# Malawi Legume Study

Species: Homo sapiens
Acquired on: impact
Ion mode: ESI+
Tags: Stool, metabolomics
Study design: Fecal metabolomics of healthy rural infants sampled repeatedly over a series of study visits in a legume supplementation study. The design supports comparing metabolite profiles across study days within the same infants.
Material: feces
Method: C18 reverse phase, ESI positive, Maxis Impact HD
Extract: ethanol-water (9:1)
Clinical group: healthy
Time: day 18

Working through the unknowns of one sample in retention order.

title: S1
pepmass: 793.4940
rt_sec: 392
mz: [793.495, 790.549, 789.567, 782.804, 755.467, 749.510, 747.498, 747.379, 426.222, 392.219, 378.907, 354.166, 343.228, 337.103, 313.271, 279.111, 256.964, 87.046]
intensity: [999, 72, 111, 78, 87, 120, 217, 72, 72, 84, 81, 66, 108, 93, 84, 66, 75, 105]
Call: Ion formula probably C42H75NaO10P+. Another ion of the same compound would help confirm this.

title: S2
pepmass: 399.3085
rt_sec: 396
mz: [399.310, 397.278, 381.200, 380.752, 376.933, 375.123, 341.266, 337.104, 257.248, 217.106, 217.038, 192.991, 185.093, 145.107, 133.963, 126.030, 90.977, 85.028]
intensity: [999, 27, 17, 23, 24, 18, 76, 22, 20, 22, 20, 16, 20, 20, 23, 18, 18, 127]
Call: Composition C21H44NaO5+; not identified further. Another ion of the same compound would help confirm this.

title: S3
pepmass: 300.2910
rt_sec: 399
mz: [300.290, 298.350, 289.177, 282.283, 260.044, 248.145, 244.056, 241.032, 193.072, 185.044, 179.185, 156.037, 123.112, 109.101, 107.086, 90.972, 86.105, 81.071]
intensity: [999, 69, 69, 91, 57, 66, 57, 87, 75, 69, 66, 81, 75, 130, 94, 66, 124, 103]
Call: Ion formula probably C18H38NO2+.

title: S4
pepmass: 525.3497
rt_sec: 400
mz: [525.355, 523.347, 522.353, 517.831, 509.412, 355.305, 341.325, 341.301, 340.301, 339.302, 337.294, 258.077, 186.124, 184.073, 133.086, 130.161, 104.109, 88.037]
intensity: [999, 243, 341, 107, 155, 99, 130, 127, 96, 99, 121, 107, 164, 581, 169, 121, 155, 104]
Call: Unassigned.

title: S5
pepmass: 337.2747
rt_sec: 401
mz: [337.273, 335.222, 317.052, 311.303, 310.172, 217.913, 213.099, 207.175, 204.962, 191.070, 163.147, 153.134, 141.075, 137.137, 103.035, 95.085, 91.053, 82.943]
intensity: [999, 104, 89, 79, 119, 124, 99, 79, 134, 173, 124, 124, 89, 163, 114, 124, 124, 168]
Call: Composition C21H37O3+; not identified further. This scan alone may not settle the call.

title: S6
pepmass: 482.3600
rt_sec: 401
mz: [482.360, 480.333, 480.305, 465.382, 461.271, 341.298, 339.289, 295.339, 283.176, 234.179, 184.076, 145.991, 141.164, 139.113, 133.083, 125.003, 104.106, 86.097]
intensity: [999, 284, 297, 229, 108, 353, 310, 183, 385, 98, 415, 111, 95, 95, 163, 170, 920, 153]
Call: Composition C24H53NO6P+; not identified further. This scan alone may not settle the call.

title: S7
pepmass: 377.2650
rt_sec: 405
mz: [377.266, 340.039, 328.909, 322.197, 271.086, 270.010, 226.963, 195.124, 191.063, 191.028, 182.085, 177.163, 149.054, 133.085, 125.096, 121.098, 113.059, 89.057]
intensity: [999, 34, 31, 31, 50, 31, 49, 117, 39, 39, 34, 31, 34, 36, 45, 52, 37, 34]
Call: Ion formula probably C21H38NaO4+. This scan alone may not settle the call.

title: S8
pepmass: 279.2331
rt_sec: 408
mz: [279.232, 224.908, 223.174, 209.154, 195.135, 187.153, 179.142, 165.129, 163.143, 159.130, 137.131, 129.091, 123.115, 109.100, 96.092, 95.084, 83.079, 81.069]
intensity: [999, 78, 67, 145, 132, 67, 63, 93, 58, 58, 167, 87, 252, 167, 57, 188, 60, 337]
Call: Composition C18H31O2+; not identified further. This scan alone may not settle the call.

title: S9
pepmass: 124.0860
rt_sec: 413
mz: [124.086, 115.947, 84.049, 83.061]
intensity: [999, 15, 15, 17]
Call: Composition C6H10N3+; not identified further. This scan alone may not settle the call.

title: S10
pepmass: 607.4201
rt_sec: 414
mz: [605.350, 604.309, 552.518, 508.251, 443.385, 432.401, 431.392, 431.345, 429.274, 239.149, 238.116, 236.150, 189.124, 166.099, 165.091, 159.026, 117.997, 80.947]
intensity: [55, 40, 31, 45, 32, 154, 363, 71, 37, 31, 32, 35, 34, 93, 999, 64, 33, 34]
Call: Ion C35H59O8+, likely [M+H]+ of C35H58O8; structure open. Class: Prenol lipids. (p = 0.75).
Fragment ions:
- m/z 431.392 C29H51O2+
- m/z 165.091 C10H13O2+

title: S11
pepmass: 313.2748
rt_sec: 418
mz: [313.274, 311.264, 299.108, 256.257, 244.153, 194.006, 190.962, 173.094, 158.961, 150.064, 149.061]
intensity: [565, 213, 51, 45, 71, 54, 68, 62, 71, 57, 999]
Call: Composition C19H37O3+; not identified further. This scan alone may not settle the call.

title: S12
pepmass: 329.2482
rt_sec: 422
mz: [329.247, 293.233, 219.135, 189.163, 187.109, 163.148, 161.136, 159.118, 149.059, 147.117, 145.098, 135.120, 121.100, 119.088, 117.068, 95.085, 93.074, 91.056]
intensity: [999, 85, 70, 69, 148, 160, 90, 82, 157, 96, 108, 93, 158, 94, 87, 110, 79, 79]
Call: Composition C22H33O2+; not identified further.

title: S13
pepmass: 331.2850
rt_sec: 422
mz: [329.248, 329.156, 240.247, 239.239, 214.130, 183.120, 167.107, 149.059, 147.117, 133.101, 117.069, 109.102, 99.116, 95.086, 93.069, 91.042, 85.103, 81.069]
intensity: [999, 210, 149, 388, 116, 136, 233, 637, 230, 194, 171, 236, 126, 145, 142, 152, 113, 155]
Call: Ion formula probably C19H39O4+.

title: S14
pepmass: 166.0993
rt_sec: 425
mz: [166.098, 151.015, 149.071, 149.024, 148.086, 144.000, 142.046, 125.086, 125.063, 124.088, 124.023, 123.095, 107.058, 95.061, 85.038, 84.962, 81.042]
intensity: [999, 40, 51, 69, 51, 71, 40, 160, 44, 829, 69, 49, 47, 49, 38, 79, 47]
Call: Precursor loses C2H2O to 124.088. Fragments with one fitting formula: 95.061 C5H7N2+.

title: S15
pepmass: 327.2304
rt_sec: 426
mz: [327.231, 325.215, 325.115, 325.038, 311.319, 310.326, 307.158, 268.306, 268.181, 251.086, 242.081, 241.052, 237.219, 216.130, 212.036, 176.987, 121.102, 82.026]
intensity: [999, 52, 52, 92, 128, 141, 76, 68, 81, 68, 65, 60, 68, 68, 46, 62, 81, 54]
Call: Ion formula probably C20H32NaO2+. This scan alone may not settle the call.

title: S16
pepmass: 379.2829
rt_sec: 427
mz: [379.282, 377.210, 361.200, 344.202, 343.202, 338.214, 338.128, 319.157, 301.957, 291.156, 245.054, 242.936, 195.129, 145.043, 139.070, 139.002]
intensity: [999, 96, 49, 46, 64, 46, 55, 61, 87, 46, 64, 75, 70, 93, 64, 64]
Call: Ion formula probably C23H39O4+. This scan alone may not settle the call.

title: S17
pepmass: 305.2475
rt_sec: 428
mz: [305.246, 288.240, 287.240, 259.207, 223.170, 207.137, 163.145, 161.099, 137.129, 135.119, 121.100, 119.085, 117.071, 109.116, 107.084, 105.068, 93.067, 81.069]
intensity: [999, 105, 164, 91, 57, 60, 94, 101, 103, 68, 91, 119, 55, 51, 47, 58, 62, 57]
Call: Composition C20H33O2+; not identified further. This scan alone may not settle the call.

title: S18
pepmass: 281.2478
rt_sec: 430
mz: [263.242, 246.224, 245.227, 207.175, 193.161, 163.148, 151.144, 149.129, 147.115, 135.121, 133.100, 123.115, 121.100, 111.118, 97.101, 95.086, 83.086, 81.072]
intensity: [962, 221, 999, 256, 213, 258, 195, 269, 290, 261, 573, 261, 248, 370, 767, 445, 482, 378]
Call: Ion C18H33O2+, likely [M+H]+ of C18H32O2; structure open. Class: Fatty Acyls. (p = 0.82).
Fragment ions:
- m/z 245.227 C18H29+ (loss of 2 H2O)
- m/z 207.175 C14H23O+ (loss of C4H10O)
- m/z 163.148 C12H19+
- m/z 133.100 C10H13+
- m/z 111.118 C8H15+
- m/z 97.101 C7H13+
- m/z 95.086 C7H11+
- m/z 83.086 C6H11+

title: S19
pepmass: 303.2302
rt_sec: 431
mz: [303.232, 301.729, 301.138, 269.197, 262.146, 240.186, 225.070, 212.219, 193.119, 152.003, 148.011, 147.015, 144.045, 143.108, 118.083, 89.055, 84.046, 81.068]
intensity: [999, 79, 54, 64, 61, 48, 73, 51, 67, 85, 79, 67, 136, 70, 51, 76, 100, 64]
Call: Ion formula probably C20H31O2+. This scan alone may not settle the call.

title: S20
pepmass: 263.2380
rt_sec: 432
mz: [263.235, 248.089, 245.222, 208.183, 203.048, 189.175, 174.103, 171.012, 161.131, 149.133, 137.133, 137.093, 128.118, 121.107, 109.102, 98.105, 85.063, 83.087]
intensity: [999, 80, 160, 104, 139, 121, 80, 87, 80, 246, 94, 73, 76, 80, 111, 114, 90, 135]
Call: Composition C18H31O+; not identified further. This scan alone may not settle the call.

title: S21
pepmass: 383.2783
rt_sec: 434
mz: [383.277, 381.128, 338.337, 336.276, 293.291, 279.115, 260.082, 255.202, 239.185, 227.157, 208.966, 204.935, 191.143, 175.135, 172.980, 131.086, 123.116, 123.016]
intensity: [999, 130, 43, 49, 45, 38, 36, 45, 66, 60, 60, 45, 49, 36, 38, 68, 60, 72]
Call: Ion formula probably C22H39O5+. This scan alone may not settle the call.

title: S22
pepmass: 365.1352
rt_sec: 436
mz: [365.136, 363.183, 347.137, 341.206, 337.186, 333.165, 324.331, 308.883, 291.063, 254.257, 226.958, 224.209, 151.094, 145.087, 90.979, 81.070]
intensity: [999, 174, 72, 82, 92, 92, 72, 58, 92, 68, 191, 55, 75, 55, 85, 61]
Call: Ion formula probably C20H22NaO5+. Another ion of the same compound would help confirm this.

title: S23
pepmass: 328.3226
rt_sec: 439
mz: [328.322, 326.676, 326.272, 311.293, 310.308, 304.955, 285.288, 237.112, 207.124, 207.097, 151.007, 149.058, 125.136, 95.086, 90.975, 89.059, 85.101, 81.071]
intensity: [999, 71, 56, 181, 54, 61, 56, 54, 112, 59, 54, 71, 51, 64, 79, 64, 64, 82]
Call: Composition C20H42NO2+; not identified further.

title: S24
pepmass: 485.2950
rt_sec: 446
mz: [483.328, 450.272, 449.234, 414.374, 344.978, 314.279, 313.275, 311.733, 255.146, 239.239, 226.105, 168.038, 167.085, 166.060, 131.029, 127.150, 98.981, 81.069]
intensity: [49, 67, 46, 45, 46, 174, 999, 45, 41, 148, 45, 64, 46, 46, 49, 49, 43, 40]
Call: Ion formula probably C26H45O6S+. Class: Benzene and substituted derivatives. (p = 0.80).
Fragment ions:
- m/z 313.275 C19H37O3+
- m/z 167.085 C13H11+
Chance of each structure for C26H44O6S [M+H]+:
- CCCCCCCCCCCCCCCC(=O)OCC(O)COS(=O)(=O)c1ccc(C)cc1 (0.10)
- none of these (0.90)

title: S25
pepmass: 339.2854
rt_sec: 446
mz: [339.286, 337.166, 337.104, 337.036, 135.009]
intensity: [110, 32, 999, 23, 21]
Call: Ion formula probably C19H40NaO3+. Another ion of the same compound would help confirm this. Some main peaks are unassigned, so the spectrum may be mixed.
